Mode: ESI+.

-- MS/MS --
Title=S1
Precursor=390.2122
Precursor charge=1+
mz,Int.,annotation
149.0233,999,C8H5O3+
97.0653,420,C6H9O+
99.0443,380,C5H7O2+
109.0654,254,C7H9O+
113.0600,239,C6H9O2+
123.0807,223,C8H11O+
101.0602,186,C5H9O2+
111.0447,132,C6H7O2+
59.0500,128,C3H7O+
169.0859,126,C9H13O3+
125.0606,125,C7H9O2+
111.0813,116,C7H11O+
57.0706,112,C4H9+
71.0863,111,C5H11+
99.0810,103,C6H11O+
167.0346,97,C8H7O4+
139.0750,92,C8H11O2+
131.0705,90,C6H11O3+
83.0499,86,C5H7O+
81.0705,85,C6H9+
115.0755,79,C6H11O2+
119.0856,76,C9H11+
127.0755,74,C7H11O2+
385.8015,74,
93.0704,68,C7H9+
68.9372,67,
199.9516,66,
57.0344,64,C3H5O+
95.0496,64,C6H7O+
229.8990,63,
318.0683,60,
Call: C18H32NO8+; most likely C18H28O8 as [M+NH4]+. No structure assigned. (p = 0.74). RT 10.3 min.

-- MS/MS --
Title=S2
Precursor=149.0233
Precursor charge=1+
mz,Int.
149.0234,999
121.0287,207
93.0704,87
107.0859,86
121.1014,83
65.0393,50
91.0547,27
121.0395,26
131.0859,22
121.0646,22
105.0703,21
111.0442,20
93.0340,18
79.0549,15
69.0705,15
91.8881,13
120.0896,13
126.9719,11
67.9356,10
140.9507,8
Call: Ion formula C8H5O3+; adduct and structure open. RT 10.4 min.

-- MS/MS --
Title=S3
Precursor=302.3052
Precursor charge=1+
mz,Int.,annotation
302.3050,999,precursor
99.0444,113,
97.0652,87,C6H9O+
88.0763,71,
101.0602,64,C5H9O2+
113.0599,60,
106.0865,59,
284.2948,54,C18H38NO+ (H2O lost)
123.0809,54,
95.0858,49,C7H11+
121.1017,43,C9H13+
109.0652,36,
178.2057,36,
88.0278,34,
115.0752,32,C6H11O2+
70.0666,28,
Call: Ion formula C18H40NO2+; adduct and structure open. (p = 0.99). RT 10.4 min.

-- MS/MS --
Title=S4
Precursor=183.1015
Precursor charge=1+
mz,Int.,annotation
105.0339,999,C7H5O+ (C3H10O2 lost)
113.9640,416,
123.0807,244,C8H11O+ (C2H4O2 lost)
95.0860,90,C7H11+ (C3H4O3 lost)
131.9744,78,
141.9588,75,
118.9676,59,
72.9378,52,
137.0962,45,C9H13O+ (CH2O2 lost)
95.0496,43,C6H7O+ (C4H8O2 lost)
159.9690,42,
Call: C10H15O3+; most likely C10H14O3 as [M+H]+. No structure assigned. (p = 0.74). RT 10.4 min.

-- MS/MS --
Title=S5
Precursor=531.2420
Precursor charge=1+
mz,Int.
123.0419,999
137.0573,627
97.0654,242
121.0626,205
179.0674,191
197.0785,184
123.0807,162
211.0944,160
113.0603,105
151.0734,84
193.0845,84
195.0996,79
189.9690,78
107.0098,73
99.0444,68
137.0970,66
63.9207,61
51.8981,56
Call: Small ions: 123.0807 C8H11O+, 113.0603 C6H9O2+, 99.0444 C5H7O2+, 97.0654 C6H9O+. RT 10.4 min.

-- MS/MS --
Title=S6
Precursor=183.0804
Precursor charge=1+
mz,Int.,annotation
105.0339,999,C7H5O+ (C6H6 lost)
113.9640,344,
123.0807,210,
183.0806,165,precursor
131.9744,74,
95.0860,74,
141.9588,70,
137.0961,50,
118.9676,47,
72.9378,44,
159.9692,41,
Call: [M+H]+ of C13H10O; best candidate, uncertain: Benzophenone, O=C(c1ccccc1)c1ccccc1. Likely class: Benzene and substituted derivatives. (p = 0.61). RT 10.4 min.
Possible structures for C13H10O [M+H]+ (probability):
  Benzophenone, O=C(c1ccccc1)c1ccccc1, p=0.61
  not listed, p=0.39

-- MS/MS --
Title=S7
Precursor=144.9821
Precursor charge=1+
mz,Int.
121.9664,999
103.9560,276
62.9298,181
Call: Reads as inorganic or metal-containing ion. (p = 0.80). RT 10.4 min.

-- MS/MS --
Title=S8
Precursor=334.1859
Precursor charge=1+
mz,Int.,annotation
97.0653,999,C6H9O+
113.0598,490,C6H9O2+
123.0809,436,C8H11O+
101.0600,427,C5H9O2+
115.0757,308,C6H11O2+
95.0860,282,C7H11+
99.0446,248,C5H7O2+
69.0707,233,C5H9+
59.0500,210,C3H7O+
109.0650,202,C7H9O+
109.1018,194,C8H13+
169.0856,190,C9H13O3+
111.0805,188,C7H11O+
131.0707,185,C6H11O3+
137.0962,167,C9H13O+
57.0343,154,C3H5O+
111.0446,149,C6H7O2+
93.0704,142,C7H9+
79.0547,127,C6H7+
123.1170,120,C9H15+
81.0705,117,C6H9+
71.0500,111,C4H7O+
55.0551,109,C4H7+
153.0913,108,C9H13O2+
139.0755,105,C8H11O2+
85.0654,100,C5H9O+
107.0860,96,C8H11+
149.0592,87,C9H9O2+
96.0895,82,
95.0495,76,C6H7O+
118.9796,76,
73.0654,75,C4H9O+
67.0551,74,C5H7+
133.8757,74,
121.0655,73,C8H9O+
193.8799,71,
Call: C15H28NO7+; most likely C15H24O7 as [M+NH4]+. No structure assigned. (p = 0.89). RT 10.5 min.

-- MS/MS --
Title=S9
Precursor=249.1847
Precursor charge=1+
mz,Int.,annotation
249.1849,999,precursor
193.1227,418,C12H17O2+ (C4H8 lost)
109.1014,210,C8H13+
123.0807,122,C8H11O+
57.0706,104,C4H9+
95.0862,103,C7H11+
107.0859,100,C8H11+
121.1016,93,C9H13+
224.7541,70,
171.8818,67,
79.0547,67,C6H7+
220.1648,64,
213.7706,64,
109.0654,63,C7H9O+
Call: Ion formula probably C16H25O2+. (p = 0.78). RT 10.5 min.

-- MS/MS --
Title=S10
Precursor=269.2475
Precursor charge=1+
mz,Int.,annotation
109.1016,999,C8H13+
123.1170,846,C9H15+
69.0706,752,C5H9+
95.0860,511,C7H11+
137.1324,443,C10H17+
83.0860,386,C6H11+
121.1014,363,C9H13+
81.0705,279,C6H9+
163.1481,240,
107.0860,239,C8H11+
191.1797,229,C14H23+ (C3H10O2 lost)
111.1170,223,C8H15+
135.1170,223,C10H15+
123.0805,220,C8H11O+
97.1016,210,C7H13+
55.0550,208,C4H7+
127.1119,198,C8H15O+
149.1328,195,
233.2263,170,C17H29+ (2 H2O lost)
85.0653,163,C5H9O+
60.0453,147,
67.0548,125,C5H7+
269.2481,123,precursor
165.0911,114,
172.9894,108,
151.1486,100,C11H19+
97.0649,100,C6H9O+
177.1638,98,
93.0703,95,C7H9+
110.1047,94,
57.0707,87,C4H9+
111.0445,86,
139.1122,73,C9H15O+
193.1958,71,C14H25+ (C3H8O2 lost)
99.0807,65,C6H11O+
109.0649,64,C7H9O+
Call: C17H33O2+; most likely C17H32O2 as [M+H]+. No structure assigned. (p = 0.85). RT 10.6 min.
Possible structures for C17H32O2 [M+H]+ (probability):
  CC(O)CC1C(C)(O)CCC2C(C)(C)CCCC21C, p=0.16
  not listed, p=0.84

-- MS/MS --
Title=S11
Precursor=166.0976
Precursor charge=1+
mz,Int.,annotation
124.0872,999,C6H10N3+ (C2H2O lost)
166.0976,258,precursor
125.0826,113,
125.0715,57,C6H9N2O+ (C2H3N lost)
Call: C8H12N3O+; most likely C8H11N3O as [M+H]+. No structure assigned. (p = 0.88). RT 13.7 min.
Possible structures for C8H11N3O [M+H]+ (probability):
  N-(2,5-dimethylpyrimidin-4-yl)acetamide, CC(=O)Nc1nc(C)ncc1C (in silico), p=0.09
  CC(=O)Nc1cnc(C)nc1C (in silico), p=0.04
  CC(=O)Nc1nc(C)cnc1C (in silico), p=0.04
  not listed, p=0.83

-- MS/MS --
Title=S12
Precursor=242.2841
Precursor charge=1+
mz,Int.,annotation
242.2843,999,precursor
142.1591,105,C9H20N+
186.2218,51,C12H28N+ (C4H8 lost)
184.2063,23,C12H26N+ (C4H10 lost)
173.9626,12,
143.1624,11,
100.1128,9,C6H14N+
196.0632,9,
101.0819,8,
Call: Likely Tetrabutylammonium, CCCC[N+](CCCC)(CCCC)CCCC (C16H36N, [M]+). Likely class: Organonitrogen compounds. (p = 0.71). RT 13.8 min.
Possible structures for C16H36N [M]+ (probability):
  Tetrabutylammonium, CCCC[N+](CCCC)(CCCC)CCCC, p=0.71
  not listed, p=0.29

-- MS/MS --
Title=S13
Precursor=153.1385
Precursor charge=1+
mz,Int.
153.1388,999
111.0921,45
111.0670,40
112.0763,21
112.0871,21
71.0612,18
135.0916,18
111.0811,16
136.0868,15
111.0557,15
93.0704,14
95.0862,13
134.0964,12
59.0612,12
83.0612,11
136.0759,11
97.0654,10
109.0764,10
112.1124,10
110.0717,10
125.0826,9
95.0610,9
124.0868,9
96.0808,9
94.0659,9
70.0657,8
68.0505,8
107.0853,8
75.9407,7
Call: Ion formula probably C9H17N2+. RT 13.8 min.

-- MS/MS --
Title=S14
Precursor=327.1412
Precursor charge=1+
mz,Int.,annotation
191.0293,999,
137.0575,686,C6H10NaO2+
123.0419,652,C5H8NaO2+
197.0786,484,C8H14NaO4+
132.9875,459,
327.1426,254,precursor
181.0840,195,C8H14NaO3+
121.0629,186,C6H10NaO+
60.0453,172,
90.9775,153,
155.0683,133,C6H12NaO3+
179.0689,119,C8H12NaO3+
192.0332,119,
125.0212,118,C4H6NaO3+
213.1099,107,C9H18NaO4+
139.0737,95,C6H12NaO2+
97.0655,90,C6H9O+
173.0186,87,
179.1055,84,C9H16NaO2+
209.0811,78,C11H13O4+
74.0973,72,
210.1877,71,
153.0900,68,C7H14NaO2+
213.0141,67,
Call: Ion formula probably C14H24NaO7+. The call may need more than this one scan. (p = 0.71). RT 13.8 min.

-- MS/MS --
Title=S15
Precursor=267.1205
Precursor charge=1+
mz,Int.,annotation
267.1208,999,precursor
209.0785,294,C9H14NaO4+ (C3H6O lost)
179.0683,184,C8H12NaO3+ (C4H8O2 lost)
123.0808,179,C8H11O+
179.1054,132,C9H16NaO2+ (C3H4O3 lost)
123.0421,118,C5H8NaO2+
169.0865,96,C9H13O3+ (C3H7NaO2 lost)
137.0962,93,C9H13O+
184.0887,83,
193.8822,76,
193.0837,73,C9H14NaO3+ (C3H6O2 lost)
109.1014,69,C8H13+
109.0650,69,C7H9O+
173.9828,64,
174.8198,63,
90.9774,59,
162.1795,59,
212.1923,59,
164.8672,56,
52.9864,50,
Call: C12H20NaO5+; most likely C12H20O5 as [M+Na]+. No structure assigned. This scan alone may not settle the call. (p = 0.82). RT 13.8 min.

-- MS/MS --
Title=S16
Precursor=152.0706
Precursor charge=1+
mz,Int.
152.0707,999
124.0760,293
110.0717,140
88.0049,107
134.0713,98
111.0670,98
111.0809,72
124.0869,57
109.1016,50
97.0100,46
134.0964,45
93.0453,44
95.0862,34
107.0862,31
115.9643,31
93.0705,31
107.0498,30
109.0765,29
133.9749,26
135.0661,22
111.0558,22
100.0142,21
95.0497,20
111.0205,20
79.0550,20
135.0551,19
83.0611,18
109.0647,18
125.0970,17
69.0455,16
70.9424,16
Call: C8H10NO2+; most likely C8H9NO2 as [M+H]+. No structure assigned. RT 13.9 min.

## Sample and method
MS platform: Q Exactive
Run type: blank
Method: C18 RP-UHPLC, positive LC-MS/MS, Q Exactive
Title: SEED - Hyperbaric Follow-Up Nov 2020
